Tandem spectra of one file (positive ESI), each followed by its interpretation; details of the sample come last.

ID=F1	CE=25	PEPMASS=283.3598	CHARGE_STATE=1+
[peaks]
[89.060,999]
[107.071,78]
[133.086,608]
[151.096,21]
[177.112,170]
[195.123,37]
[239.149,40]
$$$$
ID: Unassigned.

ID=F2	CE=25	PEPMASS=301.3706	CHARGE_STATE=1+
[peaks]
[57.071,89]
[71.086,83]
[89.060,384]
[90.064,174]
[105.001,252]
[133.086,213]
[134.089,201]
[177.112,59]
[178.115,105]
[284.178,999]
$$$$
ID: Small ions: 89.060 C4H9O2+, 71.086 C5H11+, 57.071 C4H9+.

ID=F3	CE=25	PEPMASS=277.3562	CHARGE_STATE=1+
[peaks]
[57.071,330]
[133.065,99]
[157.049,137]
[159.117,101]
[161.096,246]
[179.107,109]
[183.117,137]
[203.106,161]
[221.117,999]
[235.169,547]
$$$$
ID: Small ions: 57.071 C4H9+.

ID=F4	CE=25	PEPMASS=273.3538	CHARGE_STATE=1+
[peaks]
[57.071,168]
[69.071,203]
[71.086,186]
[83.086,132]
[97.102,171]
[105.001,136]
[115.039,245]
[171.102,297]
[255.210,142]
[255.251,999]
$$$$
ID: Small ions: 71.086 C5H11+, 69.071 C5H9+.

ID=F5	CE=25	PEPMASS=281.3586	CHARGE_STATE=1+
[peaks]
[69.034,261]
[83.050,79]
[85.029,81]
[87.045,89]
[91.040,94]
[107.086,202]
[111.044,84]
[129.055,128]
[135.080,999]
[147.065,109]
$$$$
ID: Small ions: 69.034 C4H5O+.

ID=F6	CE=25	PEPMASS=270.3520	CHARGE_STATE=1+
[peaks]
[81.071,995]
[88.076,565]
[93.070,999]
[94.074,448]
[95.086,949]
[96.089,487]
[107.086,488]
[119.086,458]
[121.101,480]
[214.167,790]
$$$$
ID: Not annotated.

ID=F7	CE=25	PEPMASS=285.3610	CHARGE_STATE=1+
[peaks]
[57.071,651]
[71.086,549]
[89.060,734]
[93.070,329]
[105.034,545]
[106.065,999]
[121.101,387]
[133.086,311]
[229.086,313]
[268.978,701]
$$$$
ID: Small ions: 71.086 C5H11+, 57.071 C4H9+.

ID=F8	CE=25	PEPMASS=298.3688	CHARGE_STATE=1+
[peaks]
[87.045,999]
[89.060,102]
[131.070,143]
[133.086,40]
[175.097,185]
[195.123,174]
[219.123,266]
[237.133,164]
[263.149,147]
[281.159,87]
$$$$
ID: Small ions: 89.060 C4H9O2+, 87.045 C4H7O2+.

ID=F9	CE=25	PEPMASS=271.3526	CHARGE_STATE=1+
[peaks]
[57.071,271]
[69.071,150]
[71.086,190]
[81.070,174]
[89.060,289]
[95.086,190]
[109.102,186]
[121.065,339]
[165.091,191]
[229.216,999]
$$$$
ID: Small ions: 71.086 C5H11+, 69.071 C5H9+, 57.071 C4H9+.

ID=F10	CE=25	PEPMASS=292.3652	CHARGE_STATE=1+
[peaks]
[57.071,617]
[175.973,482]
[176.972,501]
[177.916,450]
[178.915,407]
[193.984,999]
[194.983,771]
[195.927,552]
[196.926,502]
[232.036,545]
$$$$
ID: Small ions: 57.071 C4H9+.

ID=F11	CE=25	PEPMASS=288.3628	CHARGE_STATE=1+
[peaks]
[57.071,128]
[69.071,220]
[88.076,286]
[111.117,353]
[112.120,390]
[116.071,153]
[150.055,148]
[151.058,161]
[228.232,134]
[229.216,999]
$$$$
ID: Small ions: 88.076 C4H10NO+, 69.071 C5H9+.

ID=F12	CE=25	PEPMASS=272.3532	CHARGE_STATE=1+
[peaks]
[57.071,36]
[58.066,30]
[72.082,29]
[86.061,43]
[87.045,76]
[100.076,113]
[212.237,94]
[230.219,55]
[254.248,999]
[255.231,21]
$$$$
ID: No annotation.

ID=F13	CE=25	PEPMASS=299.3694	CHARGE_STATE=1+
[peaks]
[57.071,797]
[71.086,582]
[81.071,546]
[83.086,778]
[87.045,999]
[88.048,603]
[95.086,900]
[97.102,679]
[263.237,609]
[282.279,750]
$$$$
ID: Small ions: 97.102 C7H13+, 95.086 C7H11+, 87.045 C4H7O2+, 83.086 C6H11+, 81.071 C6H9+, 71.086 C5H11+, 57.071 C4H9+.

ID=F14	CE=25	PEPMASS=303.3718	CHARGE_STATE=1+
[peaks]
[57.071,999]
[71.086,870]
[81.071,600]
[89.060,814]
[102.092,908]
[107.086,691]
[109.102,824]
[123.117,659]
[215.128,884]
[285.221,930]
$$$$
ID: Small ions: 102.092 C5H12NO+, 89.060 C4H9O2+, 81.071 C6H9+, 71.086 C5H11+, 57.071 C4H9+.

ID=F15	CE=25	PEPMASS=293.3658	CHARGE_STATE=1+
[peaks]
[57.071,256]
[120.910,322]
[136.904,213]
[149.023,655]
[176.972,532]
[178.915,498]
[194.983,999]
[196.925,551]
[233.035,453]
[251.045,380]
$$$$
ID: No confident match or formula.

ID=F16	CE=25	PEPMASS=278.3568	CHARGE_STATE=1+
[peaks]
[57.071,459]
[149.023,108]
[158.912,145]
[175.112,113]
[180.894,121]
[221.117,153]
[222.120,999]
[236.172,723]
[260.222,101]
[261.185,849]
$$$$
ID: Small ions: 57.071 C4H9+.

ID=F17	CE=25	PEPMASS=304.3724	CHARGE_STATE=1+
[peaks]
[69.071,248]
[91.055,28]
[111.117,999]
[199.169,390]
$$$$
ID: Small ions: 69.071 C5H9+.

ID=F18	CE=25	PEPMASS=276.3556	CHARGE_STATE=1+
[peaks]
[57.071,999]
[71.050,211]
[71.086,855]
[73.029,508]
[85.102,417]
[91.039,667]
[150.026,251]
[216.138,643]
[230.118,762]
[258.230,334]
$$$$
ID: Small ions: 73.029 C3H5O2+, 71.086 C5H11+, 71.050 C4H7O+.

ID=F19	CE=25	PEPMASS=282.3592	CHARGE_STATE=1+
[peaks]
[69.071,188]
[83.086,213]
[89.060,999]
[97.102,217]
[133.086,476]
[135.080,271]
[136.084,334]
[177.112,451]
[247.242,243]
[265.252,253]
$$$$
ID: Small ions: 69.071 C5H9+.

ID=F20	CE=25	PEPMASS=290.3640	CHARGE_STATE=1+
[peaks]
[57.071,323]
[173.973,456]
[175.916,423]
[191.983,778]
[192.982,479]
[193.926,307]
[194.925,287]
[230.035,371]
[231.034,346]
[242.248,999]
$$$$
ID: Small ions: 57.071 C4H9+.

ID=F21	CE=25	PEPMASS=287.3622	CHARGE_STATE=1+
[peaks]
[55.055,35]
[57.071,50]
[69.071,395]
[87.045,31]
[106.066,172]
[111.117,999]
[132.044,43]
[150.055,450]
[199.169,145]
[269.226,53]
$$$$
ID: Small ions: 69.071 C5H9+.

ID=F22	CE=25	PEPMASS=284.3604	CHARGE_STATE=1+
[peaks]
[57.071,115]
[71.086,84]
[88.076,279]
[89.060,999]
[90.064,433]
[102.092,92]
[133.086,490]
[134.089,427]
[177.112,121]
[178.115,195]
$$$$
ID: Small ions: 71.086 C5H11+.

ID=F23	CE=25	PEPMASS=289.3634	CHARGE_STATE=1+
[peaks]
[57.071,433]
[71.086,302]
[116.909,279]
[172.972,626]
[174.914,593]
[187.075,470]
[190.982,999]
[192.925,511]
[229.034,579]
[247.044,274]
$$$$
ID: Small ions: 71.086 C5H11+, 57.071 C4H9+.

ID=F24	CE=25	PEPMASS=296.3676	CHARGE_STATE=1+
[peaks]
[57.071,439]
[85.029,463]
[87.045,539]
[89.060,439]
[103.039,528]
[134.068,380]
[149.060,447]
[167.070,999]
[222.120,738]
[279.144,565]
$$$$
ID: Small ions: 89.060 C4H9O2+, 87.045 C4H7O2+, 85.029 C4H5O2+, 57.071 C4H9+.

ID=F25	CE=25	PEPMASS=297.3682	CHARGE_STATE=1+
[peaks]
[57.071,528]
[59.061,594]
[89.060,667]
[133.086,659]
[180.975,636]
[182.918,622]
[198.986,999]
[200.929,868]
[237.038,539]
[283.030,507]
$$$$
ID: Small ions: 89.060 C4H9O2+, 59.061 C2H7N2+.

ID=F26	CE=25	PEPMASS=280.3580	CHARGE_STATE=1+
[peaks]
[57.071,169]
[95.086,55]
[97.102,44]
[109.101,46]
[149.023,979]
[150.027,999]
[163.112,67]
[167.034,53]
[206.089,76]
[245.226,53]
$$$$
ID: Small ions: 57.071 C4H9+.

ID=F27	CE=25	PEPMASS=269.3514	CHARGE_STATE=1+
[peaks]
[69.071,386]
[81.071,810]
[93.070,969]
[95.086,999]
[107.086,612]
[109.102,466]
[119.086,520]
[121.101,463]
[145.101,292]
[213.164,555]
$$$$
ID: Small ions: 69.071 C5H9+.

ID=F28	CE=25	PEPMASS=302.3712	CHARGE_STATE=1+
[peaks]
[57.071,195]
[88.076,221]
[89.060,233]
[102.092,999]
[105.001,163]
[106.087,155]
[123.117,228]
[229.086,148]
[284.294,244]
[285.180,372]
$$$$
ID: Small ions: 102.092 C5H12NO+, 89.060 C4H9O2+, 88.076 C4H10NO+, 57.071 C4H9+.

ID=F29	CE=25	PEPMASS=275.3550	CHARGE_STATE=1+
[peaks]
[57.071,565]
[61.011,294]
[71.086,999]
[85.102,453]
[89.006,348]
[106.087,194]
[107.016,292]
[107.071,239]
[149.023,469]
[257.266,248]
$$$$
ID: Small ions: 71.086 C5H11+, 57.071 C4H9+.

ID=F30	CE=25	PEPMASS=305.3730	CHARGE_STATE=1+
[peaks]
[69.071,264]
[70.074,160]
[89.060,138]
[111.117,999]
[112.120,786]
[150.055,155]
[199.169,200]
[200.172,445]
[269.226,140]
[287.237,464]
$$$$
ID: Small ions: 89.060 C4H9O2+, 69.071 C5H9+.

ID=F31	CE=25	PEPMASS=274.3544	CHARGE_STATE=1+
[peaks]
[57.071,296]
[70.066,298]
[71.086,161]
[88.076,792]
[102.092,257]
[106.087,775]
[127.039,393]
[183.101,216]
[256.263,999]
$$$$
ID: Small ions: 71.086 C5H11+, 70.066 C4H8N+, 57.071 C4H9+.

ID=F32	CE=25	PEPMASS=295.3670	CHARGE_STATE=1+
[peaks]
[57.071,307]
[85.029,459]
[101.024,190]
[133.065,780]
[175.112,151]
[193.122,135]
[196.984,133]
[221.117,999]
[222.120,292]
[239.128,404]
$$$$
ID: Small ions: 85.029 C4H5O2+, 57.071 C4H9+.

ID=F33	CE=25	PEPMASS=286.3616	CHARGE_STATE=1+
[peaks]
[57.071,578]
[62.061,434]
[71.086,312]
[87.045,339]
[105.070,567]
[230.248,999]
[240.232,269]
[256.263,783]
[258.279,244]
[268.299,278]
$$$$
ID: Small ions: 71.086 C5H11+, 62.061 C2H8NO+.

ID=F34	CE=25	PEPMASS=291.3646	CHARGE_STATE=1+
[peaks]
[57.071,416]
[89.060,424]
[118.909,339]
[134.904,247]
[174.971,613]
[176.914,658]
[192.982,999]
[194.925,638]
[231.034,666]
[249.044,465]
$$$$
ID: Small ions: 89.060 C4H9O2+, 57.071 C4H9+.

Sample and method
Source: Mus musculus
Acquired on: Thermo Q Exactive Plus Orbitrap
Treatment: 500 nm polystyrene microplastic
Dose: 100 mg/kg body weight weekly
Time: 12 weeks
Material: liver
Sample: chromatography: None (Direct infusion); sample source: Liver
Project: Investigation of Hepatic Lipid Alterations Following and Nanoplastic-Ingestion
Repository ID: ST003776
